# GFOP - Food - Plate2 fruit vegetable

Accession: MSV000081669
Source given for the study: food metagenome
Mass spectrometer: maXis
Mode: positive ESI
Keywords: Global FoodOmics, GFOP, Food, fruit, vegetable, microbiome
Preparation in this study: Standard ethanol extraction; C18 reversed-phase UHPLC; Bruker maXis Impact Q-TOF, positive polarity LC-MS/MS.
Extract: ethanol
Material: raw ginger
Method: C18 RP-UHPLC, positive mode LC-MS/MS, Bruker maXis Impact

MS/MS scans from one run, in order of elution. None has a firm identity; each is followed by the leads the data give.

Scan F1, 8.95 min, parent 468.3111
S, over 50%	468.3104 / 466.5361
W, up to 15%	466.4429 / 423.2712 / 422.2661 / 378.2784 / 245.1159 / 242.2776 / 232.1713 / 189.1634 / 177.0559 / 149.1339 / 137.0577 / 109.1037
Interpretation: Tentative composition C27H43NNaO4+. Another ion of the same compound would help confirm this.

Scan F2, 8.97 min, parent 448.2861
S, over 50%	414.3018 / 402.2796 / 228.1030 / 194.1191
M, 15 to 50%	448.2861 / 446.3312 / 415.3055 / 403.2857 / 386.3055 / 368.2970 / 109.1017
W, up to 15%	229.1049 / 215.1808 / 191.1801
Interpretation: Tentative composition C29H38NO3+.

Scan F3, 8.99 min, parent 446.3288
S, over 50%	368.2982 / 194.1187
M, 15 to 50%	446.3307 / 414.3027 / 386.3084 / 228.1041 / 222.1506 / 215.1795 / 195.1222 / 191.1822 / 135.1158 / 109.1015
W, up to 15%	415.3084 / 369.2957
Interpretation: Tentative composition C27H44NO4+.

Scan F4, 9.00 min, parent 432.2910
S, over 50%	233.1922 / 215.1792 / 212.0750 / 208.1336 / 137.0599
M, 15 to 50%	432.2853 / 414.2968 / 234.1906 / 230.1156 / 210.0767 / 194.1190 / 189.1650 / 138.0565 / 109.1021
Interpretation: By mass alone: 109.1021 C8H13+.

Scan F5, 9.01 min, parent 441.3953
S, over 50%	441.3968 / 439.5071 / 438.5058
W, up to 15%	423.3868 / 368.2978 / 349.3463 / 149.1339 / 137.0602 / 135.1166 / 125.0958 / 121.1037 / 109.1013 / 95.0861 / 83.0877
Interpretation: By mass alone: 135.1166 C10H15+, 109.1013 C8H13+, 95.0861 C7H11+.

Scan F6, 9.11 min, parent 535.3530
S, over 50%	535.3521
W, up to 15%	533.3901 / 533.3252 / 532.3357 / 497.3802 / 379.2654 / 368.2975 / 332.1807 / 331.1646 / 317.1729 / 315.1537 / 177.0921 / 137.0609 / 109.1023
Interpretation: No confident match or formula.

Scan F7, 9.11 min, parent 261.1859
S, over 50%	163.0759 [C10H11O2+ (C7H14 lost)] / 145.0650 [C10H9O+] / 137.0602 / 131.0499 [C9H7O+]
M, 15 to 50%	177.0919 [C11H13O2+ (C6H12 lost)] / 117.0701 [C9H9+] / 103.0551 [C8H7+]
W, up to 15%	261.1855 [C17H25O2+ (precursor)] / 191.1073 [C12H15O2+ (C5H10 lost)] / 159.0806 [C11H11O+] / 151.0753 [C9H11O2+] / 138.0632 / 132.0531 / 131.0865 [C10H11+]
Interpretation: [M+H-H2O]+ of C17H26O3; a weak lead is Paradol, CCCCCCCC(=O)CCc1ccc(O)c(OC)c1 or something close to it. Class: Phenols.
Structure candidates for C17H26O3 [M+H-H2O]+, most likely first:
Paradol, CCCCCCCC(=O)CCc1ccc(O)c(OC)c1 (0.39)
not listed (0.61)

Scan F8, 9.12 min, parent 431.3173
S, over 50%	137.0602
M, 15 to 50%	163.0760 [C10H11O2+] / 131.0497 [C9H7O+]
W, up to 15%	261.1859 [C17H25O2+] / 177.0919 [C11H13O2+] / 164.0797 / 145.0651 [C10H9O+] / 138.0638 / 95.0865 [C7H11+]
Interpretation: Ion C27H43O4+, likely [M+H]+ of C27H42O4; structure open.
Structure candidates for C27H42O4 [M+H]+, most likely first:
CCCCCC1CC(CCc2ccc(O)c(OC)c2)OC(C=C(C)CCC=C(C)C)O1 (0.49)
not listed (0.51)

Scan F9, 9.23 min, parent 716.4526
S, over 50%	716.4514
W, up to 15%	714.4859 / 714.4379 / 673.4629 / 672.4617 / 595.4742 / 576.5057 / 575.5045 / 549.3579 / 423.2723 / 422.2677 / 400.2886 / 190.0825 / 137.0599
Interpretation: Neutral losses: CO2 to 672.4617.

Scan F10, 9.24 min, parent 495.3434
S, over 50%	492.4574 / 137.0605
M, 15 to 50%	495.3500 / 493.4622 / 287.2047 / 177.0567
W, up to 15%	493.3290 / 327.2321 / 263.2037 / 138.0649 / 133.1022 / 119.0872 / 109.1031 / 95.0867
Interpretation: By mass alone: 133.1022 C10H13+.

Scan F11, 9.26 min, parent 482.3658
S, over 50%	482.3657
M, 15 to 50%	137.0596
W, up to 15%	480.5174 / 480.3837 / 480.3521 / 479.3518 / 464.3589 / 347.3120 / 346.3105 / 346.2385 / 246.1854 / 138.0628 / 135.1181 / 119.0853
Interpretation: By mass alone: 119.0853 C9H11+.

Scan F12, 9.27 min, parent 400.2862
S, over 50%	219.0670 / 177.0552 [C10H9O3+]
M, 15 to 50%	398.3098 / 145.0291 [C9H5O2+]
W, up to 15%	400.2847 [C25H38NO3+ (precursor)] / 354.2768 / 220.0685 / 194.1203 / 180.1027 [C10H14NO2+] / 178.0562 / 147.0443 [C9H7O2+] / 137.0596 / 119.0853 [C9H11+] / 109.1024 [C8H13+]
Interpretation: Tentative composition C25H38NO3+.

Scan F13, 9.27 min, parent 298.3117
S, over 50%	298.3112 [C19H40NO+ (precursor)]
W, up to 15%	280.3009 [C19H38N+ (H2O lost)] / 257.2671 / 256.2646 [C16H34NO+ (C3H6 lost)] / 137.0612 / 116.1080 [C6H14NO+] / 102.0923 [C5H12NO+]
Interpretation: [M+H]+ of C19H39NO; a weak lead is N-ethylheptadecanamide, CCCCCCCCCCCCCCCCC(=O)NCC or something close to it. Class: Fatty Acyls.

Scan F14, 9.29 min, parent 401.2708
S, over 50%	219.0669 / 177.0554 [C10H9O3+]
M, 15 to 50%	180.1024 / 145.0285 [C9H5O2+]
W, up to 15%	401.2703 [C25H37O4+ (precursor)] / 399.3126 / 354.2772 / 220.0674 / 194.1178 / 189.1636 [C14H21+] / 182.0816 / 178.0587 / 138.0554 / 137.0595
Interpretation: Tentative composition C25H37O4+.

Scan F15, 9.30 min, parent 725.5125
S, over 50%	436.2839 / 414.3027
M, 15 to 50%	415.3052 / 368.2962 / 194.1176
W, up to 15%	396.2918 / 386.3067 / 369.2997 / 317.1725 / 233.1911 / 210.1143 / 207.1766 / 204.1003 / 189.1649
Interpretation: Ion formula C41H74O8P+; adduct and structure open. A better scan would help confirm this.
